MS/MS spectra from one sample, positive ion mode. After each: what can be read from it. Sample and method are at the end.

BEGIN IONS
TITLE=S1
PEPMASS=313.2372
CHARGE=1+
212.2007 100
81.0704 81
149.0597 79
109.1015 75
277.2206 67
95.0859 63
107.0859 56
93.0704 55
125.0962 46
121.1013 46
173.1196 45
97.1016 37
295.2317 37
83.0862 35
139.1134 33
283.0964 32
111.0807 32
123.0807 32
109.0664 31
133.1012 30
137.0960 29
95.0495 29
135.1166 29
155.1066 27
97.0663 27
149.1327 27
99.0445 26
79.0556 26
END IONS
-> Ion formula C18H33O4+; adduct and structure open. Confidence 1.00. RT = 3.9 min.
Peak assignments: 81.0704 C6H9+ | 83.0862 C6H11+ | 93.0704 C7H9+ | 95.0495 C6H7O+ | 95.0859 C7H11+ | 97.1016 C7H13+ | 99.0445 C5H7O2+ | 107.0859 C8H11+ | 109.1015 C8H13+ | 111.0807 C7H11O+ | 121.1013 C9H13+ | 123.0807 C8H11O+ | 125.0962 C8H13O+ | 133.1012 C10H13+ | 135.1166 C10H15+ | 137.0960 C9H13O+ | 149.0597 C9H9O2+ | 149.1327 C11H17+ | 155.1066 C9H15O2+

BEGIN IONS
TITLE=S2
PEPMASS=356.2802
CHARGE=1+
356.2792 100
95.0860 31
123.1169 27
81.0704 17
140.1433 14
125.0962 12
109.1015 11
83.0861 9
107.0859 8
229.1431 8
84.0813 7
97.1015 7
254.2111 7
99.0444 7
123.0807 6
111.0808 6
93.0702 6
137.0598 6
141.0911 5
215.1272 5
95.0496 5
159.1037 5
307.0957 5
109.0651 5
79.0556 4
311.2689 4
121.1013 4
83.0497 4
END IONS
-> Ranked ion formulas (unconfirmed): C20H38NO4+ (score 0.84, explains 100%). Assuming C20H38NO4+: assigned ions: 254.2111 C15H28NO2+, 229.1431 C12H21O4+, 215.1272 C11H19O4+, 141.0911 C8H13O2+, 137.0598 C8H9O2+, 125.0962 C8H13O+, 123.1169 C9H15+, 123.0807 C8H11O+, 121.1013 C9H13+, 111.0808 C7H11O+, 109.1015 C8H13+, 109.0651 C7H9O+, 107.0859 C8H11+, 99.0444 C5H7O2+, 97.1015 C7H13+, 95.0860 C7H11+, 95.0496 C6H7O+, 93.0702 C7H9+, 83.0861 C6H11+, 83.0497 C5H7O+, 81.0704 C6H9+. RT = 3.9 min

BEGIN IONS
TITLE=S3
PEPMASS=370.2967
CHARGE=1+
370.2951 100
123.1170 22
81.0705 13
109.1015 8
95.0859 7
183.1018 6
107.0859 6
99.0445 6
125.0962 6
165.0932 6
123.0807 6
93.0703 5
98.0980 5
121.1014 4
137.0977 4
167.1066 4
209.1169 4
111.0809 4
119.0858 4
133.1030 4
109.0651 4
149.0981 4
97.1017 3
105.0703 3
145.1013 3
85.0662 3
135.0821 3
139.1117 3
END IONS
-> Best ion formula, uncertain: C21H40NO4+. Confidence 0.79. RT = 3.9 min.
Peak assignments: 81.0705 C6H9+ | 93.0703 C7H9+ | 95.0859 C7H11+ | 97.1017 C7H13+ | 99.0445 C5H7O2+ | 105.0703 C8H9+ | 107.0859 C8H11+ | 109.0651 C7H9O+ | 109.1015 C8H13+ | 111.0809 C7H11O+ | 119.0858 C9H11+ | 121.1014 C9H13+ | 123.0807 C8H11O+ | 123.1170 C9H15+ | 125.0962 C8H13O+ | 139.1117 C9H15O+ | 145.1013 C11H13+ | 167.1066 C10H15O2+ | 183.1018 C10H15O3+ | 370.2951 precursor

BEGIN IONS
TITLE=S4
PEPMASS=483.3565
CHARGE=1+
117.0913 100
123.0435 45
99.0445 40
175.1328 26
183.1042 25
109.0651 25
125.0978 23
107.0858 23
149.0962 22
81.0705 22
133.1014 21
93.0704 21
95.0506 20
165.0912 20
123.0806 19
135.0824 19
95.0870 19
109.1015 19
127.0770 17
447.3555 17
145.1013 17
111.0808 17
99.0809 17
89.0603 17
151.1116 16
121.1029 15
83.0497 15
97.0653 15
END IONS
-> By mass alone: 149.0962 C10H13O+, 145.1013 C11H13+, 133.1014 C10H13+, 123.0806 C8H11O+, 117.0913 C6H13O2+, 111.0808 C7H11O+, 109.1015 C8H13+, 109.0651 C7H9O+, 107.0858 C8H11+, 99.0809 C6H11O+, 99.0445 C5H7O2+, 97.0653 C6H9O+, 93.0704 C7H9+, 89.0603 C4H9O2+, 83.0497 C5H7O+, 81.0705 C6H9+. Commonly read as 89.0603 (polyethylene glycol unit), though other structures fit. RT = 3.9 min

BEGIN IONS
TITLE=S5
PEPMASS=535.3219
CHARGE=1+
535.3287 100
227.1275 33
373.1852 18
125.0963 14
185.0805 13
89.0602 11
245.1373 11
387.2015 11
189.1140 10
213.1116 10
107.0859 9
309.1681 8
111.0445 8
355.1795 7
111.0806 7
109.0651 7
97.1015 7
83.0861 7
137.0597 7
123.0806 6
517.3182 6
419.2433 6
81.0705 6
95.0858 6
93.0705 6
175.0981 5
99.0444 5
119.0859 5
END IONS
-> By mass alone: 125.0963 C8H13O+, 123.0806 C8H11O+, 119.0859 C9H11+, 111.0806 C7H11O+, 111.0445 C6H7O2+, 109.0651 C7H9O+, 107.0859 C8H11+, 99.0444 C5H7O2+, 97.1015 C7H13+, 95.0858 C7H11+, 93.0705 C7H9+, 89.0602 C4H9O2+, 83.0861 C6H11+, 81.0705 C6H9+. Commonly read as 89.0602 (polyethylene glycol unit), though other structures fit. Ranked ion formulas (unconfirmed): C25H47N2O10+ (score 0.22, explains 87%). RT = 3.9 min

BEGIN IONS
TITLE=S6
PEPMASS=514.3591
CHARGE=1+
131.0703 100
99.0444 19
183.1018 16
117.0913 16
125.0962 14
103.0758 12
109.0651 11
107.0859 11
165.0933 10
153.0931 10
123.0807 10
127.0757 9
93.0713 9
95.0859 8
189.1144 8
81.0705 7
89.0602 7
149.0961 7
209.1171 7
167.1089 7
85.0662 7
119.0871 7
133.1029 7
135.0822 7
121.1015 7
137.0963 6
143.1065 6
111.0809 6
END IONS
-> Best ion formula, uncertain: C24H52NO10+. The call may need more than this one scan. Confidence 0.65. RT = 4.0 min.
Peak assignments: 81.0705 C6H9+ | 89.0602 C4H9O2+ | 95.0859 C7H11+ | 99.0444 C5H7O2+ | 103.0758 C5H11O2+ | 107.0859 C8H11+ | 109.0651 C7H9O+ | 111.0809 C7H11O+ | 117.0913 C6H13O2+ | 121.1015 C9H13+ | 123.0807 C8H11O+ | 125.0962 C8H13O+ | 127.0757 C7H11O2+ | 131.0703 C6H11O3+ | 137.0963 C9H13O+ | 143.1065 C8H15O2+ | 149.0961 C10H13O+ | 183.1018 C10H15O3+ | 209.1171 C12H17O3+
Ranked candidates for C24H48O10 [M+NH4]+: CCCCC(CC)C(=O)OCCOCCOCCOCCOCCOCCOCCOCCO (0.06) | CCCCCCCC(=O)OCCOCCOCCOCCOCCOCCOCCOCCO (0.06) | other (0.88)

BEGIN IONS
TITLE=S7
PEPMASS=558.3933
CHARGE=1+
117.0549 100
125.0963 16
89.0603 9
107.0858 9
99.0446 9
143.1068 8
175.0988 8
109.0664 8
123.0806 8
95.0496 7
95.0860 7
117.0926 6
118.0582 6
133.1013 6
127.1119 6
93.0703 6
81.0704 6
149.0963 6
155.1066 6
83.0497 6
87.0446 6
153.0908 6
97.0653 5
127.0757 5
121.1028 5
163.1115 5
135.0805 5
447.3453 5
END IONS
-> By mass alone: 149.0963 C10H13O+, 143.1068 C8H15O2+, 135.0805 C9H11O+, 133.1013 C10H13+, 127.1119 C8H15O+, 127.0757 C7H11O2+, 125.0963 C8H13O+, 123.0806 C8H11O+, 117.0549 C5H9O3+, 107.0858 C8H11+, 99.0446 C5H7O2+, 97.0653 C6H9O+, 95.0860 C7H11+, 95.0496 C6H7O+, 93.0703 C7H9+, 89.0603 C4H9O2+, 87.0446 C4H7O2+, 83.0497 C5H7O+, 81.0704 C6H9+. Ranked ion formulas (unconfirmed): C37H52NO3+ (score 0.47, explains 87%). RT = 4.0 min

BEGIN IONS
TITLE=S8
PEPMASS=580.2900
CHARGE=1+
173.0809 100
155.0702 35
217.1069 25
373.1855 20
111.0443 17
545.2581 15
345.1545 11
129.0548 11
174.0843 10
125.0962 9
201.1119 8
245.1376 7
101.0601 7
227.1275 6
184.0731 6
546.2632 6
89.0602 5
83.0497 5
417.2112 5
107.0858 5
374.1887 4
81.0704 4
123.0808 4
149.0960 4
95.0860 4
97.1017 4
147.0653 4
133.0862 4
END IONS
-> Ranked ion formulas (unconfirmed): C33H42NO8+ (score 0.55, explains 90%). Assuming C33H42NO8+: assigned ions: 373.1855 C18H29O8+, 345.1545 C16H25O8+, 245.1376 C12H21O5+, 227.1275 C12H19O4+, 217.1069 C10H17O5+, 201.1119 C10H17O4+, 173.0809 C8H13O4+, 155.0702 C8H11O3+, 149.0960 C10H13O+, 129.0548 C6H9O3+, 125.0962 C8H13O+, 123.0808 C8H11O+, 111.0443 C6H7O2+, 107.0858 C8H11+, 101.0601 C5H9O2+, 83.0497 C5H7O+, 81.0704 C6H9+. RT = 4.1 min

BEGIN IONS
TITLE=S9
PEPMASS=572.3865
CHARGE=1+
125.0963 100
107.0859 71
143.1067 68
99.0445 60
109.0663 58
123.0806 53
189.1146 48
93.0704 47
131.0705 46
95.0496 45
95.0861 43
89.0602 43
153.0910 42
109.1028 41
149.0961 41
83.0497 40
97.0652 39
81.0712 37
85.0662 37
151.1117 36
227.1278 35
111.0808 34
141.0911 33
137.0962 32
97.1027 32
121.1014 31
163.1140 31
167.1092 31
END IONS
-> By mass alone: 149.0961 C10H13O+, 141.0911 C8H13O2+, 137.0962 C9H13O+, 131.0705 C6H11O3+, 125.0963 C8H13O+, 123.0806 C8H11O+, 121.1014 C9H13+, 111.0808 C7H11O+, 107.0859 C8H11+, 99.0445 C5H7O2+, 97.0652 C6H9O+, 95.0861 C7H11+, 95.0496 C6H7O+, 93.0704 C7H9+, 89.0602 C4H9O2+, 83.0497 C5H7O+. Commonly read as 89.0602 (polyethylene glycol unit), though other structures fit. RT = 4.2 min

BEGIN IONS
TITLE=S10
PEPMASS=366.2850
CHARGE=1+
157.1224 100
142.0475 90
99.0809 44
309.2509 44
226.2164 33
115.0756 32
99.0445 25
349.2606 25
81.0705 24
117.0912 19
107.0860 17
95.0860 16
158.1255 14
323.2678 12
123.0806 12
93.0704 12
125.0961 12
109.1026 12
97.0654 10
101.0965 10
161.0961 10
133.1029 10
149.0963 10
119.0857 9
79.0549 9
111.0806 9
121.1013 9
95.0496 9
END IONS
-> Likely formula C18H36O6 ([M+NH4]+, ion C18H40NO6+). Confidence 0.87. RT = 4.2 min.
Peak assignments: 79.0549 C6H7+ | 81.0705 C6H9+ | 93.0704 C7H9+ | 95.0496 C6H7O+ | 95.0860 C7H11+ | 97.0654 C6H9O+ | 99.0445 C5H7O2+ | 99.0809 C6H11O+ | 101.0965 C6H13O+ | 107.0860 C8H11+ | 111.0806 C7H11O+ | 115.0756 C6H11O2+ | 117.0912 C6H13O2+ | 119.0857 C9H11+ | 121.1013 C9H13+ | 123.0806 C8H11O+ | 125.0961 C8H13O+ | 149.0963 C10H13O+ | 157.1224 C9H17O2+ | 161.0961 C11H13O+
Ranked candidates for C18H36O6 [M+NH4]+: CC1COC(C)COC(C)COC(C)COC(C)COC(C)CO1 (0.07) | 1,5,9,13,17,21-hexaoxacyclotetracosane, C1COCCCOCCCOCCCOCCCOCCCOC1 (0.04) | C=CCOCC(C)OCC(C)OCC(C)OCC(C)OCC(C)O (0.04) | other (0.85)

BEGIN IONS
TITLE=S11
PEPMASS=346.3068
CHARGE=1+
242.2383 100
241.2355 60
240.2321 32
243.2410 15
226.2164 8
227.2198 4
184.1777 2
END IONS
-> Best ion formula, uncertain: C18H40N3O3+. Another ion of the same compound would help confirm this. RT = 4.3 min

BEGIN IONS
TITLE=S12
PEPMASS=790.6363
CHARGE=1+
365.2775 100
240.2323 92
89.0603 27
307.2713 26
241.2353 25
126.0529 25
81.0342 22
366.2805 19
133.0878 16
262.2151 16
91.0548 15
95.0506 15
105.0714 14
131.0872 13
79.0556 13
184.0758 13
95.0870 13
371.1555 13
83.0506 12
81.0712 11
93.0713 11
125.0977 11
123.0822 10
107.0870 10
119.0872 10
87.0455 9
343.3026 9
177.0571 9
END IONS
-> By mass alone: 91.0548 C7H7+, 89.0603 C4H9O2+, 81.0342 C5H5O+. Commonly read as 91.0548 (benzyl or tropylium), 89.0603 (polyethylene glycol unit), though other structures fit. RT = 4.3 min

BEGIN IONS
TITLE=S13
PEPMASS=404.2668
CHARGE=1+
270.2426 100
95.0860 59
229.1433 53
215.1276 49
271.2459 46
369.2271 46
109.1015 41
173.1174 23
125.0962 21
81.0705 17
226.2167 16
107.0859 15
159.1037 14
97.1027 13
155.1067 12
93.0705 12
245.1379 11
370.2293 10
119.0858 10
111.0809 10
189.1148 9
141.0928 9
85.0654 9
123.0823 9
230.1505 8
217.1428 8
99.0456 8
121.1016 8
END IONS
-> By mass alone: 155.1067 C9H15O2+, 125.0962 C8H13O+, 121.1016 C9H13+, 119.0858 C9H11+, 111.0809 C7H11O+, 109.1015 C8H13+, 107.0859 C8H11+, 95.0860 C7H11+, 93.0705 C7H9+, 85.0654 C5H9O+, 81.0705 C6H9+. RT = 4.3 min

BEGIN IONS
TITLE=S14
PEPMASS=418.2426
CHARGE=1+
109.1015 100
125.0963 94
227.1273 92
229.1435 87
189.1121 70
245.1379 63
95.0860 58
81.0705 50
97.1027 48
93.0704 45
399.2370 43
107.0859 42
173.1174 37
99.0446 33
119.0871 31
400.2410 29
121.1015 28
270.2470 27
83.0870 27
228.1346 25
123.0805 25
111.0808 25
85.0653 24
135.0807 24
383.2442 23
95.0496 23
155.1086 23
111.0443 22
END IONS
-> By mass alone: 173.1174 C9H17O3+, 135.0807 C9H11O+, 125.0963 C8H13O+, 123.0805 C8H11O+, 121.1015 C9H13+, 111.0808 C7H11O+, 111.0443 C6H7O2+, 109.1015 C8H13+, 107.0859 C8H11+, 99.0446 C5H7O2+, 95.0860 C7H11+, 95.0496 C6H7O+, 93.0704 C7H9+, 85.0653 C5H9O+, 81.0705 C6H9+. Ranked ion formulas (unconfirmed): C20H36NO8+ (score 0.47, explains 75%). RT = 4.4 min

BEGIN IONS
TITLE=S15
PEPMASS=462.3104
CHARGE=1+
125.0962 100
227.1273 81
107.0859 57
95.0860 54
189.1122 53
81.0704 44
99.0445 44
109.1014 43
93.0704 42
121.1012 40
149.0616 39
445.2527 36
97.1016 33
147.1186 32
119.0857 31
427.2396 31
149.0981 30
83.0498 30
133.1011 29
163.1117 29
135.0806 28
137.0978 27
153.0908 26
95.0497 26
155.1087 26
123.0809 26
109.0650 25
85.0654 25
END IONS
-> By mass alone: 135.0806 C9H11O+, 133.1011 C10H13+, 125.0962 C8H13O+, 123.0809 C8H11O+, 121.1012 C9H13+, 119.0857 C9H11+, 109.1014 C8H13+, 109.0650 C7H9O+, 107.0859 C8H11+, 99.0445 C5H7O2+, 97.1016 C7H13+, 95.0860 C7H11+, 95.0497 C6H7O+, 93.0704 C7H9+, 85.0654 C5H9O+, 83.0498 C5H7O+, 81.0704 C6H9+. RT = 4.4 min

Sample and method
Species: Homo sapiens
Mass spectrometer: Q Exactive
Preparation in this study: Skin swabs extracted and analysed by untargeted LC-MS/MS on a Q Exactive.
Material: skin swab
Data set: MS Person Group 2
MassIVE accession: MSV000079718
